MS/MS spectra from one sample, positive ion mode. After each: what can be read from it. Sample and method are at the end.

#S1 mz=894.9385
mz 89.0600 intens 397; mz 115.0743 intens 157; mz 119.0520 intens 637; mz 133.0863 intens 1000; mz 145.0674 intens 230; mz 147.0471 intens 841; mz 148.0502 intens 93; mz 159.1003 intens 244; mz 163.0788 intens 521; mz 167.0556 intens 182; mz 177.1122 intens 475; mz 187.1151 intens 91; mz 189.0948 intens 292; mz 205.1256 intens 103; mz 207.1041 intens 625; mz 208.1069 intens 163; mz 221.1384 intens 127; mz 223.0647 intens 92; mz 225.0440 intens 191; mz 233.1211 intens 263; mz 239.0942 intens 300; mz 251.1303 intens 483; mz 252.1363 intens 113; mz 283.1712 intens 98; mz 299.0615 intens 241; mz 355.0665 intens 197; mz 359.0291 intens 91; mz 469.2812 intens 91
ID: Small ions: 89.0600 C4H9O2+. Possible markers: 89.0600 (polyethylene glycol unit). No confident formula. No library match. Retention time: 9.9 min.

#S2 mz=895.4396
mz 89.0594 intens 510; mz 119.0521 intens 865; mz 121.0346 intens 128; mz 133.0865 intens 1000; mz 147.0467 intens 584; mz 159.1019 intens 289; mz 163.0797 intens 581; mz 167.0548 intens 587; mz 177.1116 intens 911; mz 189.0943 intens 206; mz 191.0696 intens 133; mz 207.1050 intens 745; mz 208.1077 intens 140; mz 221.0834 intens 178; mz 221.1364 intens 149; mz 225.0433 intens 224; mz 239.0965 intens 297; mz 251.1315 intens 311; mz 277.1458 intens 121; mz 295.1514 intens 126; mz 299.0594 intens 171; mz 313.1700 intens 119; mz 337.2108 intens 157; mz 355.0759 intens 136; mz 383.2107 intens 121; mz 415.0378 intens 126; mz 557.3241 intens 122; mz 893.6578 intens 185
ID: Small ions: 159.1019 C8H15O3+, 89.0594 C4H9O2+. Possible markers: 89.0594 (polyethylene glycol unit). No confident formula. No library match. Retention time: 9.9 min.

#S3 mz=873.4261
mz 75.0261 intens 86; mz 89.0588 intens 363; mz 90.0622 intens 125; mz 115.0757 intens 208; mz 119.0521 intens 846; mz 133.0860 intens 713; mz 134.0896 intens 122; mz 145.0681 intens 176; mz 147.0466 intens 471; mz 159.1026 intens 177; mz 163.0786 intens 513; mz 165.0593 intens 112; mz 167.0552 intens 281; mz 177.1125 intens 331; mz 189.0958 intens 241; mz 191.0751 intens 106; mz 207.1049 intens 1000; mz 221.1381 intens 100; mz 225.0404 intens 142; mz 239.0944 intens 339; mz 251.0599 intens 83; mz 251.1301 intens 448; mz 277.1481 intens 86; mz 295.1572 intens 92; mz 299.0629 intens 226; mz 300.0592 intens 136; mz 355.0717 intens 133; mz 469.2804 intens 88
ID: Small ions: 159.1026 C8H15O3+, 115.0757 C6H11O2+, 89.0588 C4H9O2+. Possible markers: 89.0588 (polyethylene glycol unit). No confident formula. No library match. Retention time: 9.9 min.

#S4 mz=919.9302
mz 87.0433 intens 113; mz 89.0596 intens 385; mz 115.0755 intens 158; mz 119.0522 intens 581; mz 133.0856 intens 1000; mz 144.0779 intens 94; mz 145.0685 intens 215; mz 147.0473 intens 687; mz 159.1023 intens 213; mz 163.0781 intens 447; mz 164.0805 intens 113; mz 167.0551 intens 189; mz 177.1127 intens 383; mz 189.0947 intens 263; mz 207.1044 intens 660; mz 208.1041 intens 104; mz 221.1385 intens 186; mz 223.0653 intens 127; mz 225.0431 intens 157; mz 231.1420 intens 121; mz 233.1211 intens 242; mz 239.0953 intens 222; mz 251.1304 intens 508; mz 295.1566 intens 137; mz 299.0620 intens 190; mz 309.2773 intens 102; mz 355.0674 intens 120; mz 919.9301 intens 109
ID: Small ions: 159.1023 C8H15O3+, 89.0596 C4H9O2+, 87.0433 C4H7O2+. Possible markers: 89.0596 (polyethylene glycol unit). No confident formula. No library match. Retention time: 9.9 min.

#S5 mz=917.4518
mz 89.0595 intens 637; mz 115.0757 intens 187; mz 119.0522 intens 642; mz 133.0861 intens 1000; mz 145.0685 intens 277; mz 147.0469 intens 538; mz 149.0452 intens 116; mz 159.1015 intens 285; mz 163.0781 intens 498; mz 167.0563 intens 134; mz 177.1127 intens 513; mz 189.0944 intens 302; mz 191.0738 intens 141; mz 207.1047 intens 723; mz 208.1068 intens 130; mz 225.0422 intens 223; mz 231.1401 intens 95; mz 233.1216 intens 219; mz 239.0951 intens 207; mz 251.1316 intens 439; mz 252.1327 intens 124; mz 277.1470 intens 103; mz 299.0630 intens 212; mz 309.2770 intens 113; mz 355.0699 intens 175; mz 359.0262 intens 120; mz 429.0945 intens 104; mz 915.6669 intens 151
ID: Small ions: 115.0757 C6H11O2+, 89.0595 C4H9O2+. Possible markers: 89.0595 (polyethylene glycol unit). No confident formula. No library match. Retention time: 9.9 min.

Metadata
Organism: Homo sapiens
MS platform: maXis
Preparation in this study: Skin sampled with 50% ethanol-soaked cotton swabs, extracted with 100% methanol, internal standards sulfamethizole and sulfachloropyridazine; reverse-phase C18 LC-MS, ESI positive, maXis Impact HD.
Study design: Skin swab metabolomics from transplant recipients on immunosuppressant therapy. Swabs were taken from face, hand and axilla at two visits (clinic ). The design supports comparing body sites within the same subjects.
Run details: time: clinic visit; clinical group: transplant recipients, chronic illness; material: hand skin swab; method: reverse phase C18, ESI positive, maXis Impact HD; side: Left; extract: methanol 100%; treatment: immunosuppressant therapy after organ transplant
Study: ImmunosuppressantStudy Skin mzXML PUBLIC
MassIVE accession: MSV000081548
